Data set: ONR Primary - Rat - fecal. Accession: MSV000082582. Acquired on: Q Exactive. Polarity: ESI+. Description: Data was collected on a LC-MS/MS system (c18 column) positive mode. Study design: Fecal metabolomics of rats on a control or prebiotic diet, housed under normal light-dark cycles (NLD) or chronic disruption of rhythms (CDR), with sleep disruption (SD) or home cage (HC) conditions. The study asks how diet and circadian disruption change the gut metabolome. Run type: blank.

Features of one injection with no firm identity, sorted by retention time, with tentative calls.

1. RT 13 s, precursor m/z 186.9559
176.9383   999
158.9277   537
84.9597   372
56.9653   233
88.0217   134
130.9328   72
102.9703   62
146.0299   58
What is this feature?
Likely inorganic or metal-containing ion. (p = 0.65)

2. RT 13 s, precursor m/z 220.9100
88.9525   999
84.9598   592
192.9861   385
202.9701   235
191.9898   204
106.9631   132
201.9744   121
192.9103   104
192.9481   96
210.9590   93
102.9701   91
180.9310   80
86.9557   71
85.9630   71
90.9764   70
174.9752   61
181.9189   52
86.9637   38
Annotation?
Likely inorganic or metal-containing ion. (p = 0.65)

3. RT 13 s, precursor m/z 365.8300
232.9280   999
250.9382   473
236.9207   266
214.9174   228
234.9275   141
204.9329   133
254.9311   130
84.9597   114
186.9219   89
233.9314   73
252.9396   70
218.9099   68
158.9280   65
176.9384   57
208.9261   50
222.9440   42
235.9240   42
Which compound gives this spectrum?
Likely inorganic or metal-containing ion. (p = 0.65)

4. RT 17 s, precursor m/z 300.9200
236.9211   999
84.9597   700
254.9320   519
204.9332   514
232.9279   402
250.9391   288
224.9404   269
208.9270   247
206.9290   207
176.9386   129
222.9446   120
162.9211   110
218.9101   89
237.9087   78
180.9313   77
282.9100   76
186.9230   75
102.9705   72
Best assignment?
Likely inorganic or metal-containing ion. (p = 0.65)

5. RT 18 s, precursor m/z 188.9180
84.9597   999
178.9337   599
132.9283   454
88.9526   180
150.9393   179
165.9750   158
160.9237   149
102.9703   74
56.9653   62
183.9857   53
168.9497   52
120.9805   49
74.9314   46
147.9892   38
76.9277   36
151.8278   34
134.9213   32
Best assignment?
Likely inorganic or metal-containing ion. (p = 0.80)

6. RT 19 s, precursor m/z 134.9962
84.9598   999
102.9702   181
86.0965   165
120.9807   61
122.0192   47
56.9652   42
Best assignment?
Reads as calcium adduct ion (CaC3H6NONa+). (p = 0.86)

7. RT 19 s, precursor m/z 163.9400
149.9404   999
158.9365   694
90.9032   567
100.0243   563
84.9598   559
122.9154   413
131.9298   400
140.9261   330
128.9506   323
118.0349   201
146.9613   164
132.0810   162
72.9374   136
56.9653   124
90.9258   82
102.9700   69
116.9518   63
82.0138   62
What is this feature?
Likely inorganic or metal-containing ion. (p = 0.80)

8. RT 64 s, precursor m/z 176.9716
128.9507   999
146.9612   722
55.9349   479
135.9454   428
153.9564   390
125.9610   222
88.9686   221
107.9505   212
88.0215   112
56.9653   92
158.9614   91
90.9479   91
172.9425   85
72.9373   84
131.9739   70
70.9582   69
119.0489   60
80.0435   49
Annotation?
Likely inorganic or metal-containing ion. (p = 0.80)
